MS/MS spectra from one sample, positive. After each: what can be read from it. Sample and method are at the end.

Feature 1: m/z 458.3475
> 30 %: [89.060 / 121.065 [C8H9O+] / 133.086 / 165.091 [C10H13O2+] / 315.180 [C16H27O6+]]
10–30 %: [85.101 [C6H13+] / 93.070 [C7H9+] / 147.080 [C10H11O+] / 209.117 [C12H17O3+] / 247.206 [C17H27O+] / 291.232 / 441.321 [C25H45O6+ loss of NH3]]
≤ 10 %: [87.044 [C4H7O2+] / 91.054 / 95.049 / 107.085 / 119.049 / 135.080 [C9H11O+] / 149.096 [C10H13O+] / 163.112 / 177.112 / 227.128 [C12H19O4+] / 271.154 [C14H23O5+] / 335.259]
Identity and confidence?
Tentatively CCCCCCCCCc1ccc(OCCOCCOCCOCCOCCO)cc1 or a related isomer (C25H44O6, [M+NH4]+). Class: Benzene and substituted derivatives. Retention 10.8 min.
Ranked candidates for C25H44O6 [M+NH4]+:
CCCCCCC(C)(C)c1ccc(OCCOCCOCCOCCOCCO)cc1: 0.28
CCCCCCCCCc1ccc(OCCOCCOCCOCCOCCO)cc1: 0.14
other: 0.58

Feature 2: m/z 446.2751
> 30 %: [81.070 [C6H9+] / 83.086 [C6H11+] / 93.070 [C7H9+] / 95.086 [C7H11+] / 107.086 [C8H11+] / 109.101 [C8H13+] / 111.044 [C6H7O2+] / 121.101 [C9H13+] / 129.018 [C5H5O4+] / 129.055 [C6H9O3+] / 133.101 [C10H13+] / 143.070 [C7H11O3+] / 157.013 [C6H5O5+] / 179.107 [C11H15O2+] / 185.081 [C9H13O4+] / 201.112 [C10H17O4+] / 401.215 / 446.277 [C22H40NO8+ precursor]]
10–30 %: [85.065 [C5H9O+] / 91.054 [C7H7+] / 101.060 [C5H9O2+] / 102.128 / 105.070 [C8H9+] / 111.116 [C8H15+] / 119.086 [C9H11+] / 123.080 [C8H11O+] / 123.117 [C9H15+] / 135.117 [C10H15+] / 145.101 [C11H13+] / 147.065 [C6H11O4+] / 147.117 [C11H15+] / 151.112 [C10H15O+] / 155.071 [C8H11O3+] / 161.133 [C12H17+] / 183.102 [C10H15O3+] / 311.223 [C18H31O4+]]
What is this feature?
Best ion formula, uncertain: C22H40NO8+. Retention 10.8 min.

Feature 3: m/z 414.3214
> 30 %: [89.060 / 121.065 [C8H9O+] / 165.091 [C10H13O2+] / 271.154 [C14H23O5+]]
10–30 %: [85.101 [C6H13+] / 133.086 / 209.117 [C12H17O3+]]
≤ 10 %: [91.054 / 93.070 [C7H9+] / 95.049 / 121.101 / 147.080 [C10H11O+] / 149.096 / 177.112 / 183.102 [C10H15O3+] / 227.128 / 247.205 / 273.185 / 291.232 / 305.212 / 333.206 / 397.295 [C23H41O5+ loss of NH3]]
Which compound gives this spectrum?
C23H44NO5+; most likely C23H40O5 as [M+NH4]+. No structure assigned. Retention 10.8 min.
Ranked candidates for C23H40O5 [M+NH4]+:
CCCCCCC(C)(C)c1ccc(OCCOCCOCCOCCO)cc1: 0.30
other: 0.70

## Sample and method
Source given for the study: environmental samples
Instrument: Q Exactive
Study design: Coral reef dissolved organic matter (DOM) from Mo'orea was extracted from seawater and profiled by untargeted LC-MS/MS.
Method: Q Exactive LC-MS/MS, PPL extract
Setting: coral reef, Mo'orea
Material: seawater DOM (PPL extract)
Project: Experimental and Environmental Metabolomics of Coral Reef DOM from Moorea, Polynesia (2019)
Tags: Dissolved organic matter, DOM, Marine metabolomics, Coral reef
